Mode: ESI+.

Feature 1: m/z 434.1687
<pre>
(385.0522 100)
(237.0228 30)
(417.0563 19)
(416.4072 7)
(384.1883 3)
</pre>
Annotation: Best ion formula, uncertain: C22H26F2N3O2S+. A better scan would help confirm this. Much of the strong signal is not assigned to this ion. tR 605 s.

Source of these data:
MS platform: LTQ Velos ETD
Method: LC-MS/MS lipidomics, positive mode
Run type: pooled QC
Title: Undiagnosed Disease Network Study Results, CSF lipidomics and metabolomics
